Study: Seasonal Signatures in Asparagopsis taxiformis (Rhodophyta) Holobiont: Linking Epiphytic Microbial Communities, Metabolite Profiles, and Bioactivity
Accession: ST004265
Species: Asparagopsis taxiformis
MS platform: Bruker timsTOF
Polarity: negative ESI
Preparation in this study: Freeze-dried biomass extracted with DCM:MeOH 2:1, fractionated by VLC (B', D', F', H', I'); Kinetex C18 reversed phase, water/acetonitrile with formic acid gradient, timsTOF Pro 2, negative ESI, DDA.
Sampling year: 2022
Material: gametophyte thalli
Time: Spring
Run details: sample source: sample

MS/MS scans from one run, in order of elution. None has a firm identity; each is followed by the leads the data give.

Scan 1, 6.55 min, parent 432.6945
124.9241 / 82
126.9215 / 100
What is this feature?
Reads as inorganic or metal-containing ion. A better scan would help confirm this. Estimated probability 0.76.

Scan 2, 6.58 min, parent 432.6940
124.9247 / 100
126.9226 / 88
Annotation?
Reads as inorganic or metal-containing ion. A better scan would help confirm this. Estimated probability 0.78.

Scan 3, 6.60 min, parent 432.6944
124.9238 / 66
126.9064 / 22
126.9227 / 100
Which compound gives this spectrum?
Reads as inorganic or metal-containing ion. A better scan would help confirm this. Estimated probability 0.78.

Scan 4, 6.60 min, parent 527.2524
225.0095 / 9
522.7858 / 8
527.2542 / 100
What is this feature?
Ion formula C23H43O11S-; adduct and structure open. A better scan would help confirm this.

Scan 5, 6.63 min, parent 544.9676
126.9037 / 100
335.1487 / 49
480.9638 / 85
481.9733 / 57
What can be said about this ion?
Reads as inorganic or metal-containing ion. A better scan would help confirm this. Estimated probability 0.78.

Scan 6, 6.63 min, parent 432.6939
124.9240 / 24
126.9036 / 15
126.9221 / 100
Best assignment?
Reads as inorganic or metal-containing ion. A better scan would help confirm this. Estimated probability 0.78.

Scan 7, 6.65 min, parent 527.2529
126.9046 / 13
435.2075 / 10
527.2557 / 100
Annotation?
Ion formula C23H43O11S-; adduct and structure open. A better scan would help confirm this.

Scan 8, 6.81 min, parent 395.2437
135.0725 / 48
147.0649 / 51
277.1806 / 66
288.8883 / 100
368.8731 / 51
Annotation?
Best ion formula, uncertain: C22H35O6-. Some main peaks are unassigned, so the spectrum may be mixed.

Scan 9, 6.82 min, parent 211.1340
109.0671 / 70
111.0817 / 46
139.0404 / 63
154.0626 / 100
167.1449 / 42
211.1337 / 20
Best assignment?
Ion C12H19O3-, likely [M-H]- of C12H20O3; structure open.

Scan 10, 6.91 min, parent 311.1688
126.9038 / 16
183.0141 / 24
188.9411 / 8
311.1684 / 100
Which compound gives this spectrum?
Ion formula C17H27O3S-; adduct and structure open. A better scan would help confirm this.

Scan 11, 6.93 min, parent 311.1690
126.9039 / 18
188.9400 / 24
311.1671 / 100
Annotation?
Ion formula C17H27O3S-; adduct and structure open. A better scan would help confirm this.

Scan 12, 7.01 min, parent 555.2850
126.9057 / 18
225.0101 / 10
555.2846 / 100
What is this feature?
Ion formula C25H47O11S-; adduct and structure open. A better scan would help confirm this.

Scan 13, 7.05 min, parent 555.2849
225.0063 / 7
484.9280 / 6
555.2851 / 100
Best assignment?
Ion formula C25H47O11S-; adduct and structure open. A better scan would help confirm this.

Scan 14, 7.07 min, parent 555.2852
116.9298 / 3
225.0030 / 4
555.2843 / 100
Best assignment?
Best ion formula, uncertain: C25H47O11S-. A better scan would help confirm this.

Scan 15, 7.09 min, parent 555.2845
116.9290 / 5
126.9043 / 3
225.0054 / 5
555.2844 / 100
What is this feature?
Ion formula C25H47O11S-; adduct and structure open. A better scan would help confirm this.
